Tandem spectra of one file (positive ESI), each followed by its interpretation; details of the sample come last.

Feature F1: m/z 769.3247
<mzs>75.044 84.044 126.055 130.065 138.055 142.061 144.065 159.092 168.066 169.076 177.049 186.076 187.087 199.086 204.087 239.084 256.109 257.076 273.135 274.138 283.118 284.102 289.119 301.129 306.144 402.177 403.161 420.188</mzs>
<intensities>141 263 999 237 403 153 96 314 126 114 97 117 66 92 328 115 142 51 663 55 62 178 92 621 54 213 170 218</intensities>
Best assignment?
Ion formula probably C33H49N6O15+. tR 1.8 min.
Fragment ions: 420.188 C19H26N5O6+ | 403.161 C19H23N4O6+ | 284.102 C15H14N3O3+ | 273.135 C14H17N4O2+ | 257.076 C10H13N2O6+ | 256.109 C16H16O3+• | 204.087 C8H14NO5+ | 199.086 C12H11N2O+ | 187.087 C11H11N2O+ | 186.076 C8H12NO4+ | 169.076 C11H9N2+ | 168.066 C8H10NO3+ | 159.092 C10H11N2+ | 144.065 C6H10NO3+ | 142.061 C5H8N3O2+ | 138.055 C7H8NO2+ | 130.065 C9H8N+ | 126.055 C6H8NO2+ | 84.044 C4H6NO+ | 75.044 C3H7O2+

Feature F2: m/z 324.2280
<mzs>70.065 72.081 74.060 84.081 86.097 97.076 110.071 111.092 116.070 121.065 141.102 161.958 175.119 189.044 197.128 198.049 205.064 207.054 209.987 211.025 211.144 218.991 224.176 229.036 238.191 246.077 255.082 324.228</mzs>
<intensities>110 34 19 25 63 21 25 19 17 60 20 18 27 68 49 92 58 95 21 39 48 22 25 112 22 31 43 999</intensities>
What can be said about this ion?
Ion formula probably C17H30N3O3+. A better scan would help confirm this. tR 1.8 min.

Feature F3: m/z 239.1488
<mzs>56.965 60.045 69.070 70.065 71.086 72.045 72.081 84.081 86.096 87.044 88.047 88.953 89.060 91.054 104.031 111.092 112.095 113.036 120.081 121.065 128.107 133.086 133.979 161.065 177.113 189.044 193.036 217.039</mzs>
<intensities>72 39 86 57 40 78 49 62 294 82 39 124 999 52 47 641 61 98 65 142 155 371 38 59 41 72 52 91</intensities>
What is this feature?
Low-mass fragments fit 133.086 C6H13O3+, 128.107 C7H14NO+, 120.081 C8H10N+, 111.092 C6H11N2+, 89.060 C4H9O2+, 86.096 C5H12N+, 84.081 C5H10N+, 72.045 C3H6NO+, 70.065 C4H8N+. Often a marker: 133.086 (polyethylene glycol unit), 89.060 (polyethylene glycol unit), 86.096 (leucine or isoleucine immonium); isomers are possible. tR 1.7 min.

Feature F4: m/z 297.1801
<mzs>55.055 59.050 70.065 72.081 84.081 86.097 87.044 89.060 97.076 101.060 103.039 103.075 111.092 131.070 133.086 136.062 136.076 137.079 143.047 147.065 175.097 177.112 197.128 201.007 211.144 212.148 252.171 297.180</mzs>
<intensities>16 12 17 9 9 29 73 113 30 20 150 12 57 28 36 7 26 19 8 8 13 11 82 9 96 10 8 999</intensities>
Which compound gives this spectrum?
Tentative formulas, best first: C15H25N2O4+ 0.31. Low-mass fragments fit 147.065 C6H11O4+, 136.076 C8H10NO+, 133.086 C6H13O3+, 131.070 C6H11O3+, 111.092 C6H11N2+, 103.075 C5H11O2+, 103.039 C4H7O3+, 101.060 C5H9O2+, 97.076 C5H9N2+, 89.060 C4H9O2+, 87.044 C4H7O2+, 86.097 C5H12N+, 84.081 C5H10N+, 72.081 C4H10N+, 70.065 C4H8N+, 59.050 C3H7O+, 55.055 C4H7+. Often a marker: 136.076 (tyrosine immonium), 133.086 (polyethylene glycol unit), 89.060 (polyethylene glycol unit); isomers are possible. tR 1.7 min.

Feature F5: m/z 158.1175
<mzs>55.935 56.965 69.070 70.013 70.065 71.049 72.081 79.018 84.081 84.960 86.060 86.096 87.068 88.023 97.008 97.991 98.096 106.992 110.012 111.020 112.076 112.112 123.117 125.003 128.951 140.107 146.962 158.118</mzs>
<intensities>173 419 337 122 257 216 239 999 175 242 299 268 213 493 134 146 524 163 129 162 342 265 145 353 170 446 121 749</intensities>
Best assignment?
Ion formula C8H16NO2+; adduct and structure open. A better scan would help confirm this. tR 1.7 min.
Fragment ions: 158.118 C8H16NO2+ precursor | 79.018 C5H3O+ (loss of C3H13NO) | 71.049 C4H7O+ (loss of C4H9NO) | 69.070 C5H9+ (loss of C3H7NO2)

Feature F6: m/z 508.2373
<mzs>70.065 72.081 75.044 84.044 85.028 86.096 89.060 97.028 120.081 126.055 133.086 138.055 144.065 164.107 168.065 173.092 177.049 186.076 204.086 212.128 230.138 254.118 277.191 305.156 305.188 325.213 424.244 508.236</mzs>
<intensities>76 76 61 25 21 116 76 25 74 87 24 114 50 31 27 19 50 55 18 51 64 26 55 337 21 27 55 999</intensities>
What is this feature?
Ion C20H39NNaO12+, likely [M+Na]+ of C20H39NO12; structure open. A better scan would help confirm this. tR 1.7 min.
Candidates for C20H39NO12 [M+Na]+, with the chance of each: CC(=O)NC1C(OCCOCCOCCOCCOCCOCCO)OC(CO)C(O)C1O (in silico) (0.17) | other (0.83)
Fragment ions: 508.236 C20H39NNaO12+ precursor | 305.156 C12H26NaO7+ | 254.118 C16H16NO2+ | 230.138 C11H20NO4+ | 212.128 C11H18NO3+ | 204.086 C8H14NO5+ | 186.076 C8H12NO4+ | 168.065 C8H10NO3+ | 164.107 C10H14NO+ | 144.065 C6H10NO3+ | 138.055 C7H8NO2+ | 133.086 C6H13O3+ | 126.055 C6H8NO2+ | 120.081 C8H10N+ | 97.028 C5H5O2+ | 89.060 C4H9O2+ | 86.096 C5H12N+ | 85.028 C4H5O2+ | 84.044 C4H6NO+ | 75.044 C3H7O2+ | 72.081 C4H10N+ | 70.065 C4H8N+

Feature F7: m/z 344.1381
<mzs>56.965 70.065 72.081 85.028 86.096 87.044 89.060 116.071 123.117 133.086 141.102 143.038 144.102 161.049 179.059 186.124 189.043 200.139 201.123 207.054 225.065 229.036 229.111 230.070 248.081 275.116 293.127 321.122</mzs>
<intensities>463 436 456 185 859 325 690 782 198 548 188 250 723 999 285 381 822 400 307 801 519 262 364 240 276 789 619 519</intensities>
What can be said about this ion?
Low-mass fragments fit 144.102 C7H14NO2+, 141.102 C7H13N2O+, 133.086 C6H13O3+, 123.117 C9H15+, 116.071 C5H10NO2+, 89.060 C4H9O2+, 87.044 C4H7O2+, 86.096 C5H12N+, 85.028 C4H5O2+, 72.081 C4H10N+, 70.065 C4H8N+. Often a marker: 133.086 (polyethylene glycol unit), 89.060 (polyethylene glycol unit), 86.096 (leucine or isoleucine immonium); isomers are possible. tR 1.8 min.

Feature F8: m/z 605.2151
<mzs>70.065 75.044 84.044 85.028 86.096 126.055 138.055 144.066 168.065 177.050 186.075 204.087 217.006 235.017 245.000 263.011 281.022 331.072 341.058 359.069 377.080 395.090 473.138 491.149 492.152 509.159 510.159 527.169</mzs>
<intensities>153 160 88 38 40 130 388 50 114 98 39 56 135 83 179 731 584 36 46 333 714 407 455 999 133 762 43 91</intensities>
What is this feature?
Low-mass fragments fit 168.065 C8H10NO3+, 144.066 C6H10NO3+, 138.055 C7H8NO2+, 126.055 C6H8NO2+, 84.044 C4H6NO+, 75.044 C3H7O2+, 70.065 C4H8N+. Often a marker: 70.065 (proline immonium); isomers are possible. tR 1.7 min.

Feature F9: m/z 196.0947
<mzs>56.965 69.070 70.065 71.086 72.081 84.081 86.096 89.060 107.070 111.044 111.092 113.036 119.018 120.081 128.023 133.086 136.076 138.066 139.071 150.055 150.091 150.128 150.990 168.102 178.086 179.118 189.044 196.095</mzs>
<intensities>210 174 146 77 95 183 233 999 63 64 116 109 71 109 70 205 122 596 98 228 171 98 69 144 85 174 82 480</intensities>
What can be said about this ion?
Ion formula probably C8H15NNaO3+. This ion alone may not settle the call. tR 1.7 min.
Fragment ions: 196.095 C8H15NNaO3+ precursor | 136.076 C8H10NO+ (loss of H5NaO2) | 133.086 C6H13O3+ (loss of C2H2NNa) | 120.081 C8H10N+ (loss of H5NaO3) | 111.044 C6H7O2+ (loss of C2H8NNaO) | 107.070 C4H11O3+ (loss of C4H4NNa) | 89.060 C4H9O2+ | 86.096 C5H12N+ | 84.081 C5H10N+ | 72.081 C4H10N+ | 71.086 C5H11+ | 70.065 C4H8N+ | 69.070 C5H9+

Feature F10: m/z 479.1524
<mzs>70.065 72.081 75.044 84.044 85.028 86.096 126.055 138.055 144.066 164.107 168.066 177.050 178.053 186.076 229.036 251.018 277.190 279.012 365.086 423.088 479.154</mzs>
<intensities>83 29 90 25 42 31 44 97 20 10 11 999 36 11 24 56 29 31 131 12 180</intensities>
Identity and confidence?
Low-mass fragments fit 138.055 C7H8NO2+, 75.044 C3H7O2+, 70.065 C4H8N+. tR 1.7 min.

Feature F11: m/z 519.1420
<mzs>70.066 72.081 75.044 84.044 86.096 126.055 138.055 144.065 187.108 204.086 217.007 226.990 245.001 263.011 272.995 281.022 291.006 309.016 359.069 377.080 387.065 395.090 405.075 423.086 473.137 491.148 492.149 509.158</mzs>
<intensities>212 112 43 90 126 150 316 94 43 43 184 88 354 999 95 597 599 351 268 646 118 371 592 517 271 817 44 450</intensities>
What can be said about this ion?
Mass differences fit CO to 491.148, CH2O2 to 473.137. Low-mass fragments fit 144.065 C6H10NO3+, 138.055 C7H8NO2+, 126.055 C6H8NO2+, 86.096 C5H12N+, 84.044 C4H6NO+, 72.081 C4H10N+, 70.066 C4H8N+. Often a marker: 70.066 (proline immonium); isomers are possible. tR 1.7 min.

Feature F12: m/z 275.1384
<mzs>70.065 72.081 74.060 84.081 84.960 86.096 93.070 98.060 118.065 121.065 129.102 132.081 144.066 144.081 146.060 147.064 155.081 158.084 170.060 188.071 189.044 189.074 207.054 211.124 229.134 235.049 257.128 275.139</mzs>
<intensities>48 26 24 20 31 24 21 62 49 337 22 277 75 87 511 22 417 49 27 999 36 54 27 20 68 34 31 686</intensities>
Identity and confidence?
Probably not a sample metabolite as such: calcium adduct ion, CaC9H26NO4Na+. tR 1.7 min.

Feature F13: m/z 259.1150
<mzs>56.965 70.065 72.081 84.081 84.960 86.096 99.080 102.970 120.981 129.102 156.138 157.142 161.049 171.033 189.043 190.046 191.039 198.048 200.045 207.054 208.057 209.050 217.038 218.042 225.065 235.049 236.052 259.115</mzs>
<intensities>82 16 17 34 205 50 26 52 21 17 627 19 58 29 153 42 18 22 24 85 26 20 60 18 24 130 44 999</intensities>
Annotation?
Ion formula probably C10H20NaO6+. This ion alone may not settle the call. Some main peaks are unassigned, so the spectrum may be mixed. tR 1.8 min.

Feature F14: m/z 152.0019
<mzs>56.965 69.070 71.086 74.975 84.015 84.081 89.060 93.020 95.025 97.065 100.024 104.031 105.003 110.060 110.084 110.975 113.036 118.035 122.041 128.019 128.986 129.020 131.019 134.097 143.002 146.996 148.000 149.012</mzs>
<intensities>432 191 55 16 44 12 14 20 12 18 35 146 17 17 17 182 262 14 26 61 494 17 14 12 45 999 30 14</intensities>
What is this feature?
Reads as metal adduct ion. tR 1.7 min.

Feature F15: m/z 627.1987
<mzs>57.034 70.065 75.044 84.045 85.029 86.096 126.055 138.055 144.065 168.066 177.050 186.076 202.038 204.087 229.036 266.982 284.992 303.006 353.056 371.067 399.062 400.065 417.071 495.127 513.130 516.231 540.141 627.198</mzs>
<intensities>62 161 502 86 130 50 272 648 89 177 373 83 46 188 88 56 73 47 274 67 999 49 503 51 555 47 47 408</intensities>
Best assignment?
Tentative formulas, best first: C22H35N4O17+ 0.25. Low-mass fragments fit 168.066 C8H10NO3+, 144.065 C6H10NO3+, 138.055 C7H8NO2+, 126.055 C6H8NO2+, 85.029 C4H5O2+, 84.045 C4H6NO+, 75.044 C3H7O2+, 70.065 C4H8N+, 57.034 C3H5O+. Often a marker: 70.065 (proline immonium); isomers are possible. tR 1.7 min.

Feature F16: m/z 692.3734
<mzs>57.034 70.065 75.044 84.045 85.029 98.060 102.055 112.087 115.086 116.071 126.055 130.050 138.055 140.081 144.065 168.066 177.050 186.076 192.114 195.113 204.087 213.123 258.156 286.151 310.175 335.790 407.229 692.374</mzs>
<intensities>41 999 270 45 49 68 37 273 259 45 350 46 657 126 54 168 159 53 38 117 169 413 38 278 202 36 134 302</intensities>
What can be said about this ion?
Ion C31H50N9O9+, likely [M+H]+ of C31H49N9O9; structure open. tR 1.7 min.
Fragment ions: 692.374 C31H50N9O9+ precursor | 310.175 C15H24N3O4+ | 286.151 C11H20N5O4+ | 213.123 C10H17N2O3+ | 195.113 C10H15N2O2+ | 186.076 C8H12NO4+ | 177.050 C5H9N2O5+ | 168.066 C8H10NO3+ | 144.065 C6H10NO3+ | 140.081 C6H10N3O+ | 138.055 C7H8NO2+ | 130.050 C5H8NO3+ | 126.055 C6H8NO2+ | 116.071 C5H10NO2+ | 115.086 C5H11N2O+ | 112.087 C5H10N3+ | 98.060 C5H8NO+ | 85.029 C4H5O2+ | 84.045 C4H6NO+ | 75.044 C3H7O2+ | 70.065 C4H8N+ | 57.034 C3H5O+

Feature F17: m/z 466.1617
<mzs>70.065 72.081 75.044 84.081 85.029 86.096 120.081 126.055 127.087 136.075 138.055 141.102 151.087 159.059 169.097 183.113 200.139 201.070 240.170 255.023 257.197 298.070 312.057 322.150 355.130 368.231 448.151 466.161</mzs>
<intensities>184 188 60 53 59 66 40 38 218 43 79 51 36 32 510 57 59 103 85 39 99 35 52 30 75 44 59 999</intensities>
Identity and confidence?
Tentative formulas, best first: C19H29N3NaO7S+ 0.16; C24H24N3O7+ 0.13. Mass differences fit H2O to 448.151. Low-mass fragments fit 169.097 C8H13N2O2+, 151.087 C8H11N2O+, 141.102 C7H13N2O+, 138.055 C7H8NO2+, 136.075 C8H10NO+, 127.087 C6H11N2O+, 126.055 C6H8NO2+, 120.081 C8H10N+, 86.096 C5H12N+, 85.029 C4H5O2+, 84.081 C5H10N+, 75.044 C3H7O2+, 72.081 C4H10N+, 70.065 C4H8N+. Often a marker: 70.065 (proline immonium); isomers are possible. tR 1.8 min.

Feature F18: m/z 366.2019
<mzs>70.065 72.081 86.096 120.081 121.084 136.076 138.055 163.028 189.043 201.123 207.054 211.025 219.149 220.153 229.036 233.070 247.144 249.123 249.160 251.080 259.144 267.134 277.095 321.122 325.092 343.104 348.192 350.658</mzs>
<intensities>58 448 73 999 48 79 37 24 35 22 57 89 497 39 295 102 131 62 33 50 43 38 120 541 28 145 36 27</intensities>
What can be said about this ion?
Ion C18H28N3O5+, likely [M+H]+ of C18H27N3O5; structure open. Class: Polypeptides. tR 1.7 min.
Candidates for C18H27N3O5 [M+H]+, with the chance of each: Val-Phe-Thr, CC(C)C(N)C(=O)NC(Cc1ccccc1)C(=O)NC(C(=O)O)C(C)O (0.30) | Phe-Val-Thr, CC(C)C(NC(=O)C(N)Cc1ccccc1)C(=O)NC(C(=O)O)C(C)O (0.03) | other (0.67)
Fragment ions: 277.095 C14H15NO5+• | 259.144 C15H19N2O2+ | 249.123 C13H17N2O3+ | 247.144 C14H19N2O2+ | 219.149 C13H19N2O+ | 136.076 C8H10NO+ | 120.081 C8H10N+ | 86.096 C5H12N+ | 72.081 C4H10N+ | 70.065 C4H8N+

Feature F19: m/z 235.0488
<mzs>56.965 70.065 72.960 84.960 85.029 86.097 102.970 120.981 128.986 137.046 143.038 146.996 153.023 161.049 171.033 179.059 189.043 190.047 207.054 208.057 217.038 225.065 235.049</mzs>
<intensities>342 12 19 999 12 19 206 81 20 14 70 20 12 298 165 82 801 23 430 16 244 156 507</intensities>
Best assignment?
Probably not a sample metabolite as such: calcium adduct ion, CaC7H15O6+. tR 1.8 min.

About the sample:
Source: Homo sapiens
Instrument: Q Exactive
Study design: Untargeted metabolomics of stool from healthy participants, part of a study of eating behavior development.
This injection: material: stool; clinical group: healthy; extract: ethanol-water (9:1); method: C18 RP-UHPLC, Q Exactive, positive mode
Project: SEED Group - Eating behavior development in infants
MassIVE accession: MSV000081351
